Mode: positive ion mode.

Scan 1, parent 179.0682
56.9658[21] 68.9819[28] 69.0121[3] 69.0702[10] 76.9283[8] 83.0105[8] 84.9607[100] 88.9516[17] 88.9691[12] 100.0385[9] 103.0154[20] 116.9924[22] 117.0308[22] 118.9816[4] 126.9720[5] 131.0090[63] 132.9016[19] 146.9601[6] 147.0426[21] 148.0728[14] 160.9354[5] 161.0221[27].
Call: Neutral losses: CH4O to 147.0426. Eluted at 5.3 min.

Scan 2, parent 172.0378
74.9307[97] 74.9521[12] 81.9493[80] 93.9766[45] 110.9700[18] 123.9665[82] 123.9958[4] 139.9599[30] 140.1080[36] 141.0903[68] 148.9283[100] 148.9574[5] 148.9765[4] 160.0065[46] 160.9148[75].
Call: Reads as inorganic or metal-containing ion. Eluted at 6.0 min.

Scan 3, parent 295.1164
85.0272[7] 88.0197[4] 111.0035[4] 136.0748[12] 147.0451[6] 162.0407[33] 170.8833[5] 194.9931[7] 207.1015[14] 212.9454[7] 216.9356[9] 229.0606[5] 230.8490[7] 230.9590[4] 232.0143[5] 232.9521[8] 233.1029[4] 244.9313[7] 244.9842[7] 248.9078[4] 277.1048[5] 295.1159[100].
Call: Neutral losses: H2O to 277.1048. Eluted at 6.5 min.

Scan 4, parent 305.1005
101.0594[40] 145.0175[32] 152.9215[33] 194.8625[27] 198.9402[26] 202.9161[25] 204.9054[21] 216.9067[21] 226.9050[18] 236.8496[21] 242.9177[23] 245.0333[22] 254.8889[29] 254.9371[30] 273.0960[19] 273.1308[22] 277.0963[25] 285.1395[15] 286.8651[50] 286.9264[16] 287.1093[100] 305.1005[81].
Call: No confident match or formula. Eluted at 6.6 min.

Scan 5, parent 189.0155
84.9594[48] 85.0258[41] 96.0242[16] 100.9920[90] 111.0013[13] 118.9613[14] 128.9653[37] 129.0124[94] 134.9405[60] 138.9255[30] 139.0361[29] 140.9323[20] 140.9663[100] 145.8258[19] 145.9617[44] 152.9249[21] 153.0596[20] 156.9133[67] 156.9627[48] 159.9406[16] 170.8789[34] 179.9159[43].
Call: Reads as inorganic or metal-containing ion. Eluted at 6.8 min.

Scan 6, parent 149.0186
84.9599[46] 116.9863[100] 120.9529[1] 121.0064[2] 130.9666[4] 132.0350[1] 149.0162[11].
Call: Reads as inorganic or metal-containing ion. Eluted at 6.8 min.

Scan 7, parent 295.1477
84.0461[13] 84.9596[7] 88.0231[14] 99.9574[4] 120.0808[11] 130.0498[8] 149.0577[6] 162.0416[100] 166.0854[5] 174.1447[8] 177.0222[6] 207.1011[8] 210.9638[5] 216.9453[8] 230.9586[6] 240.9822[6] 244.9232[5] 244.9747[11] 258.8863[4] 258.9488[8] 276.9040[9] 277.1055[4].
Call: Unknown. Eluted at 6.8 min.

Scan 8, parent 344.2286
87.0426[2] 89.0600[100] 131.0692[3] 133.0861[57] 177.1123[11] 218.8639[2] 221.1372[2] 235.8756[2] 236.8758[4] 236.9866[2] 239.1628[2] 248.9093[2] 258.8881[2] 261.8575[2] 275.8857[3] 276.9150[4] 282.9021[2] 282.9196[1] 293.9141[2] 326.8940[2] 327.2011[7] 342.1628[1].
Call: Tentatively heptaethylene glycol, OCCOCCOCCOCCOCCOCCOCCO (C14H30O8, [M+NH4]+). This ion alone may not settle the call. Eluted at 7.0 min.
Peak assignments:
- 327.2011 C14H31O8+ (NH3 lost)
- 177.1123 C8H17O4+ (C6H17NO4 lost)
- 133.0861 C6H13O3+
- 89.0600 C4H9O2+

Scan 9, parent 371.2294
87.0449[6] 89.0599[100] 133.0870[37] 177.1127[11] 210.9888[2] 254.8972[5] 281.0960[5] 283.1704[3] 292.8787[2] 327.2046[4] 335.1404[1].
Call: Tentative composition C16H35O9+. This ion alone may not settle the call. Eluted at 7.5 min.
Peak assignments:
- 177.1127 C8H17O4+ (C8H18O5 lost)
- 133.0870 C6H13O3+
- 89.0599 C4H9O2+
- 87.0449 C4H7O2+

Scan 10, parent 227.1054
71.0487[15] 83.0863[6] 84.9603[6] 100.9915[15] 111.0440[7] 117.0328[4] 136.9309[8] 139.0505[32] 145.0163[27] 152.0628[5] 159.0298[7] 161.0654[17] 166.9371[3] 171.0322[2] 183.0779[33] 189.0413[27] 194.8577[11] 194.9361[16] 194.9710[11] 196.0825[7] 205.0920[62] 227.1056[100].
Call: No annotation. Eluted at 8.0 min.

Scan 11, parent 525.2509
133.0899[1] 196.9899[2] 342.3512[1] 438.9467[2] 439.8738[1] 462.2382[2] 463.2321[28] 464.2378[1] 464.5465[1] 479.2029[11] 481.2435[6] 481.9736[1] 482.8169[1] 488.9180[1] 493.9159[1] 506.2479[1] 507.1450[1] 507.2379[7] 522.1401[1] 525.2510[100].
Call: Tentative composition C30H37O8+. Eluted at 8.0 min.

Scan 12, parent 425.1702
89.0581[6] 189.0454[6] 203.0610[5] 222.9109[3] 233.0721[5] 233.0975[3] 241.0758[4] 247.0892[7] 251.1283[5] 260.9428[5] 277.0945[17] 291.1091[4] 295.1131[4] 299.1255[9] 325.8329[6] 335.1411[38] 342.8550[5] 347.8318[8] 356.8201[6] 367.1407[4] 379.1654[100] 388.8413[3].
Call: No confident match or formula. Eluted at 8.2 min.

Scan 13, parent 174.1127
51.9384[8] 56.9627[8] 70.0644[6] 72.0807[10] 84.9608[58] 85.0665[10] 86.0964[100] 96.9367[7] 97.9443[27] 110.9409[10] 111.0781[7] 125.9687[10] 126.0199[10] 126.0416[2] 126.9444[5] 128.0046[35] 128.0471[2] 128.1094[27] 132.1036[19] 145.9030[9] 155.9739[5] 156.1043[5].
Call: Likely formula C8H15NO3 ([M+H]+, ion C8H16NO3+). Much of the strong signal is not assigned to this ion. Eluted at 8.3 min.

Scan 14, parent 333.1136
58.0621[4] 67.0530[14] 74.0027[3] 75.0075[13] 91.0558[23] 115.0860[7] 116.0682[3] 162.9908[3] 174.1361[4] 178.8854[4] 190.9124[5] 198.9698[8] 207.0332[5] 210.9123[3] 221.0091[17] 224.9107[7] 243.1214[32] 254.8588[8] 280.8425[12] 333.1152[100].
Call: No annotation. Eluted at 8.6 min.

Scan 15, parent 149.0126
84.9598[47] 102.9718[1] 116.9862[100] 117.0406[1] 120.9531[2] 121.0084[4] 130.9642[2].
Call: Reads as inorganic or metal-containing ion. Eluted at 8.7 min.

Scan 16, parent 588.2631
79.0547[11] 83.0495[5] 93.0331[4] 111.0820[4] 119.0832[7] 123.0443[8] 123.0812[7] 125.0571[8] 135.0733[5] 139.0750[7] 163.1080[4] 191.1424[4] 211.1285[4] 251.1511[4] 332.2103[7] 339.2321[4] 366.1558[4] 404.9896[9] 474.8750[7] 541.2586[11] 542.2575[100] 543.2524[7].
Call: Neutral losses: CH2O2 to 542.2575. Eluted at 8.8 min.

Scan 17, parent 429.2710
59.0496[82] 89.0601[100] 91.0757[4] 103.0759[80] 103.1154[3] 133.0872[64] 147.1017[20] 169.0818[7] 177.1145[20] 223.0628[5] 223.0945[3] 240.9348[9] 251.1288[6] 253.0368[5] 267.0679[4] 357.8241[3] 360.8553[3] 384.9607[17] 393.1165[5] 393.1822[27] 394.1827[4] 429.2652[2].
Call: Tentative composition C19H41O10+. This ion alone may not settle the call. Eluted at 9.0 min.
Peak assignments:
- 429.2652 C19H41O10+ (precursor)
- 147.1017 C7H15O3+
- 103.0759 C5H11O2+
- 89.0601 C4H9O2+
- 59.0496 C3H7O+

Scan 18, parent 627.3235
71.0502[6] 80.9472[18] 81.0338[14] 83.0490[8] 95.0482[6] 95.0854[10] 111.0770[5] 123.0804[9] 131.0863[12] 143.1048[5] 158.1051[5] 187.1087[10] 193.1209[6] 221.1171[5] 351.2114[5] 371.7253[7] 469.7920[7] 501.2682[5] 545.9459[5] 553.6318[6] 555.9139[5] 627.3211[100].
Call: Unassigned. Eluted at 9.2 min.

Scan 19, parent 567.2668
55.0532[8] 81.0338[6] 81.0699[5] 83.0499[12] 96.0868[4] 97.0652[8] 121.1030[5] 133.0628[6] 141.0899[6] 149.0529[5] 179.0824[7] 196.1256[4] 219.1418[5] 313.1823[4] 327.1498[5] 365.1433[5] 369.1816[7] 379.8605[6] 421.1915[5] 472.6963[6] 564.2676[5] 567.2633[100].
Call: Not annotated. Eluted at 9.2 min.

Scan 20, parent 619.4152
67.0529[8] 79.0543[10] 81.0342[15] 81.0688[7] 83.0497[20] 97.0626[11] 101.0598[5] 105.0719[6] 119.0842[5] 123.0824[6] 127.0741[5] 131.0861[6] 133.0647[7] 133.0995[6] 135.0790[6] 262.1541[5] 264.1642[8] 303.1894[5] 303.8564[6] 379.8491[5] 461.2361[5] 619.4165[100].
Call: Not annotated. Eluted at 9.3 min.

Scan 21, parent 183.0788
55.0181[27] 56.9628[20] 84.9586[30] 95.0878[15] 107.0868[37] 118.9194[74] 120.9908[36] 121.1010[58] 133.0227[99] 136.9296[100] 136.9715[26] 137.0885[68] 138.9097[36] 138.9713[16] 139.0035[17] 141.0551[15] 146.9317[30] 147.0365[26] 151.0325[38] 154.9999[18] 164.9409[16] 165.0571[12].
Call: The ion is C8H16KO2+. This ion alone may not settle the call. Much of the strong signal is not assigned to this ion. Eluted at 9.5 min.

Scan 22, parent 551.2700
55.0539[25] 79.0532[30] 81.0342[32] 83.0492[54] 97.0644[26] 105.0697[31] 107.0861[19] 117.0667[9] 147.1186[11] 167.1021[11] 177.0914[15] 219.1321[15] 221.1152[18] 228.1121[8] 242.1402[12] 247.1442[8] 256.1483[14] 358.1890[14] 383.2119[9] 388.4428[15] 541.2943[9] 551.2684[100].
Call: No confident match or formula. Eluted at 10.2 min.

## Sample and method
Organism: Mus musculus
MS platform: 6545 Q-TOF LC/MS
Extract: chloroform-methanol-water (1:3:1)
Latitude and longitude as deposited: 40.00 N, 83.02 W
Material: bronchoalveolar lavage fluid
Treatment: untreated control
Health: healthy
Study: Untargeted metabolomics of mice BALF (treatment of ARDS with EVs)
